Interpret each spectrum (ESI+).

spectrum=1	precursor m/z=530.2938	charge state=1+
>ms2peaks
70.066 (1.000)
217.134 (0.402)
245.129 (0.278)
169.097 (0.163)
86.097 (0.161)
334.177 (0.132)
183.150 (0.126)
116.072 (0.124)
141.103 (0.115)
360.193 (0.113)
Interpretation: Fragments with one fitting formula: 141.103 C7H13N2O+, 116.072 C5H10NO2+, 86.097 C5H12N+. Often a marker: 86.097 (leucine or isoleucine immonium); isomers are possible. Elutes at 284 s.

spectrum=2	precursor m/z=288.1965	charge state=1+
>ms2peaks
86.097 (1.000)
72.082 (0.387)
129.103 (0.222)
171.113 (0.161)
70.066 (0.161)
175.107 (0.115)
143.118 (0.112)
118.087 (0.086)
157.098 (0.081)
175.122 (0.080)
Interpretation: Best ion formula, uncertain: C18H26NO2+. This spectrum alone may not be enough to confirm it. Elutes at 137 s.
Peak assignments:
70.066 C4H8N+
72.082 C4H10N+
86.097 C5H12N+
118.087 C5H12NO2+

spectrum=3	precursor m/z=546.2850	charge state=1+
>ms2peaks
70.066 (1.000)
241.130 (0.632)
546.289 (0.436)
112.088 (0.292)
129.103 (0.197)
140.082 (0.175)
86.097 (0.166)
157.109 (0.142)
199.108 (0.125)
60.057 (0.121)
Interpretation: Fragments with one fitting formula: 157.109 C6H13N4O+, 140.082 C6H10N3O+, 129.103 C6H13N2O+, 112.088 C5H10N3+, 86.097 C5H12N+, 70.066 C4H8N+. Often a marker: 86.097 (leucine or isoleucine immonium), 70.066 (proline immonium); isomers are possible. Elutes at 57 s.

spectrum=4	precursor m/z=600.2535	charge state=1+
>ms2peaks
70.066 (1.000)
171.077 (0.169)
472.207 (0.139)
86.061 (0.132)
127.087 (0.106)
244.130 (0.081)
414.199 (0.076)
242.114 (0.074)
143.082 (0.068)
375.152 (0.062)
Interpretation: Fragments with one fitting formula: 171.077 C7H11N2O3+, 143.082 C6H11N2O2+, 127.087 C6H11N2O+, 86.061 C4H8NO+, 70.066 C4H8N+. Often a marker: 70.066 (proline immonium); isomers are possible. Elutes at 61 s.

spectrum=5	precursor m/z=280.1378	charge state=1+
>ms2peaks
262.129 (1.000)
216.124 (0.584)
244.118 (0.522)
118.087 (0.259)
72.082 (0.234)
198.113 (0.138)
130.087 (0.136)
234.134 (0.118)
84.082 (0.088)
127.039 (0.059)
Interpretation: Fragments with one fitting formula: 130.087 C6H12NO2+, 118.087 C5H12NO2+, 84.082 C5H10N+, 72.082 C4H10N+. Elutes at 49 s.

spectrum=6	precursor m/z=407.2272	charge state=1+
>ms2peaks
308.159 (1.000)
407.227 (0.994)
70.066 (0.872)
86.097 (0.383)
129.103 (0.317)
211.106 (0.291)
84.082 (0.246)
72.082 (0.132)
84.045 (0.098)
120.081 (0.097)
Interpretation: Ion C18H32N4NaO5+, likely [M+Na]+ of C18H32N4O5; structure open. Elutes at 202 s.
Peak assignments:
70.066 C4H8N+
72.082 C4H10N+
84.045 C4H6NO+
84.082 C5H10N+
86.097 C5H12N+
120.081 C8H10N+
129.103 C6H13N2O+
211.106 C8H16N2NaO3+
308.159 C13H23N3NaO4+ loss of C5H9NO
407.227 C18H32N4NaO5+ (precursor)

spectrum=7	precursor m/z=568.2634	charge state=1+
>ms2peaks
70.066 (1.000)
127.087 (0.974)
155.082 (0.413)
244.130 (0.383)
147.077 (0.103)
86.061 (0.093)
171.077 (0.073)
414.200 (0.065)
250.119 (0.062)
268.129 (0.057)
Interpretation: Fragments with one fitting formula: 171.077 C7H11N2O3+, 155.082 C7H11N2O2+, 147.077 C5H11N2O3+, 127.087 C6H11N2O+, 86.061 C4H8NO+, 70.066 C4H8N+. Often a marker: 70.066 (proline immonium); isomers are possible. Elutes at 61 s.

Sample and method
Source: Akkermansia muciniphila
Mass spectrometer: Q Exactive
Strain: ATCC BAA-835
Method: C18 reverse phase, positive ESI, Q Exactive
Treatment: chemical mixture added
Extract: methanol-water 1:1
Time: 0 h
Study: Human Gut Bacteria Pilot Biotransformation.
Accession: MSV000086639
